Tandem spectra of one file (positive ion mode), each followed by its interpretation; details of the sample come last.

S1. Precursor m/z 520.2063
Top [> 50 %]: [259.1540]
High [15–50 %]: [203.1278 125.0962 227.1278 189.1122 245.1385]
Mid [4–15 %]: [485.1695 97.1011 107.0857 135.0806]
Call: Assigned ions: 259.1540 C13H23O5+, 227.1278 C12H19O4+, 203.1278 C10H19O4+, 125.0962 C8H13O+. C19H38NO13S+; most likely C19H34O13S as [M+NH4]+. No structure assigned. RT = 432 s.
Chance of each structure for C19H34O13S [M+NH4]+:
  COC(=O)CCCCCCCC(=O)OCC(O)COC1OC(CS(=O)(=O)O)C(O)C(O)C1O (in silico): 15%
  COC(=O)CCCCCCCC(=O)OCC(CO)OC1OC(CS(=O)(=O)O)C(O)C(O)C1O (in silico): 3%
  none of these: 82%

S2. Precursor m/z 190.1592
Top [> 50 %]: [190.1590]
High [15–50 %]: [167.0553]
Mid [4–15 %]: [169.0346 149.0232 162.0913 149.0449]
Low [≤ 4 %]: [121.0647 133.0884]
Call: Likely siloxane background ion. RT = 434 s

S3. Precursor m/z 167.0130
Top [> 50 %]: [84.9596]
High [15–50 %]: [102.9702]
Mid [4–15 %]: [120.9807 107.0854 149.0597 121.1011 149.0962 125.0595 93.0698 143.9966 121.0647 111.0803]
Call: Likely inorganic or metal-containing ion. RT = 435 s

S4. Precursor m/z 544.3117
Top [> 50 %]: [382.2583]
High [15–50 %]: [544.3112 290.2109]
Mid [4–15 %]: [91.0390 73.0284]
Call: Main product ions: 382.2583 C21H36NO5+, 290.2109 C18H28NO2+, 91.0390 C3H7O3+, 73.0284 C3H5O2+. Tentative composition C27H46NO10+. RT = 440 s

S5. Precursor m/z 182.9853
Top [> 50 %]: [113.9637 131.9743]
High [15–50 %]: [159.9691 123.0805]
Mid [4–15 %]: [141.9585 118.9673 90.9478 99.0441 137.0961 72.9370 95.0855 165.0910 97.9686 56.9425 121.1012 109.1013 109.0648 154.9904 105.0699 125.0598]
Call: Likely iron adduct ion: FeC5H7N2O2+. This scan alone may not settle the call. RT = 448 s

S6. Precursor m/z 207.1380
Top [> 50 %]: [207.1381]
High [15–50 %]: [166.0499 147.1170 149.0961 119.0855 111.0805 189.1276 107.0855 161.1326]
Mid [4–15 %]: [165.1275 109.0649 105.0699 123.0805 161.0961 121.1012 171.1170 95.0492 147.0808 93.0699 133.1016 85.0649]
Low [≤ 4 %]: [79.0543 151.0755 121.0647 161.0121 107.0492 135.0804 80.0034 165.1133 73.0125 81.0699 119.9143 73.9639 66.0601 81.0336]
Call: Ion formula C13H19O2+; adduct and structure open. RT = 449 s

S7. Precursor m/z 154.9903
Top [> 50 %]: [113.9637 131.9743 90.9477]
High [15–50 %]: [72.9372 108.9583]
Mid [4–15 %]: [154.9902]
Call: Likely inorganic or metal-containing ion. RT = 450 s

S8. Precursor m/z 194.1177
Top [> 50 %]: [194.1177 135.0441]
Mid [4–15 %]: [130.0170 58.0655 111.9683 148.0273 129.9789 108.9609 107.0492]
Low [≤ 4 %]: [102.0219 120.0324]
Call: Tentative composition C11H16NO2+. This spectrum alone may not be enough to confirm it. RT = 461 s.
Chance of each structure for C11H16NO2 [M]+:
  (4-carboxyphenyl)methyl-trimethylazanium, C[N+](C)(C)Cc1ccc(C(=O)O)cc1: 41%
  (3-carboxyphenyl)methyl-trimethylazanium, C[N+](C)(C)Cc1cccc(C(=O)O)c1: 4%
  none of these: 55%

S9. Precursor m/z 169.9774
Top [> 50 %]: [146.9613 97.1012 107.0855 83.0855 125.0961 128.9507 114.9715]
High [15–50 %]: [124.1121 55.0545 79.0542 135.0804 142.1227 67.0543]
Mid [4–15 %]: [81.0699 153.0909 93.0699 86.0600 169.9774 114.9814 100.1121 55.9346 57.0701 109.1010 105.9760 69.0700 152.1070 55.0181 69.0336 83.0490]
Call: Likely inorganic or metal-containing ion. This scan alone may not settle the call. RT = 469 s

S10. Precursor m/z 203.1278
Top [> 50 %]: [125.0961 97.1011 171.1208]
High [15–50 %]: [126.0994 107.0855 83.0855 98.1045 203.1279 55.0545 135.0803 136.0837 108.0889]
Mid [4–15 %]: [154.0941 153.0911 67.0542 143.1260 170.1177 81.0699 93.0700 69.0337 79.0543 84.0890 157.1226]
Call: [M+H]+ of C10H18O4; a weak lead is COC(=O)CCCCCCCC(=O)O or something close to it. RT = 473 s.
Chance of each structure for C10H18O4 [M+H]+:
  COC(=O)CCCCCCCC(=O)O: 18%
  Sebacic acid, O=C(O)CCCCCCCCC(=O)O: 9%
  none of these: 73%

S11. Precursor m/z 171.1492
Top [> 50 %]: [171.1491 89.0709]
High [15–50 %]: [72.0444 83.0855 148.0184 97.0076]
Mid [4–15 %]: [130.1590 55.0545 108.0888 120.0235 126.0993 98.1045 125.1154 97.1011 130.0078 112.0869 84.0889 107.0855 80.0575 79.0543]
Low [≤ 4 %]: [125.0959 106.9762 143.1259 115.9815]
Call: C9H19N2O+; most likely C9H18N2O as [M+H]+. No structure assigned. RT = 476 s.
Chance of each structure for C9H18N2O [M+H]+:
  3-Cyclohexyl-1,1-dimethylurea, CN(C)C(=O)NC1CCCCC1: 48%
  none of these: 52%

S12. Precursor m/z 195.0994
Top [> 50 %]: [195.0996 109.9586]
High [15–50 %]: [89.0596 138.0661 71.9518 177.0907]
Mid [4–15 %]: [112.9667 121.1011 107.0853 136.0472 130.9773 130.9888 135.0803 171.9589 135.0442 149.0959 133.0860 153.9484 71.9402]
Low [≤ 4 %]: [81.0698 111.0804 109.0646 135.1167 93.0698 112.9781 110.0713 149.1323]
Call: Tentative composition C9H16NaO3+. This spectrum alone may not be enough to confirm it. RT = 479 s

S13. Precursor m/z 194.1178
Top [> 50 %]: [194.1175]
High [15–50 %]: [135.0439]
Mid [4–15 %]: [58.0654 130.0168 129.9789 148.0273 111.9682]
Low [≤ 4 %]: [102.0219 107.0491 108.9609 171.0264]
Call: Tentative composition C11H16NO2+. This spectrum alone may not be enough to confirm it. RT = 483 s.
Chance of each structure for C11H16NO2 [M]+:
  (4-carboxyphenyl)methyl-trimethylazanium, C[N+](C)(C)Cc1ccc(C(=O)O)cc1: 41%
  (3-carboxyphenyl)methyl-trimethylazanium, C[N+](C)(C)Cc1cccc(C(=O)O)c1: 4%
  none of these: 55%

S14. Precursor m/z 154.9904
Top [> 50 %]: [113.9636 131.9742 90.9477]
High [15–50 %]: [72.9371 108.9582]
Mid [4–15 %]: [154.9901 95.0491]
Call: Likely inorganic or metal-containing ion. RT = 489 s

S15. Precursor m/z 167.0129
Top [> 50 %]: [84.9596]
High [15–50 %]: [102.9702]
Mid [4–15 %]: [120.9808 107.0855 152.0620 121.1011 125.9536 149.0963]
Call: Likely inorganic or metal-containing ion. RT = 493 s

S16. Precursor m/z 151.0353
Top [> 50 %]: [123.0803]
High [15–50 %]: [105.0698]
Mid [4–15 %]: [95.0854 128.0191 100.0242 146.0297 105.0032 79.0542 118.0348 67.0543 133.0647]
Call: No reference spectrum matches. No formula scored well. By mass alone: 79.0542 C6H7+, 67.0543 C5H7+. RT = 501 s

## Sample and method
Listed for the study as a whole: Synechococcus, environmental samples
Instrument: Q Exactive
Preparation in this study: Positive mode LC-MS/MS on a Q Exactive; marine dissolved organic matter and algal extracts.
This injection: method: positive mode MS/MS, Q Exactive
Dataset: DOM Interlab-LCMS 2021 - lab22
Keywords: interlab study, DOM
Repository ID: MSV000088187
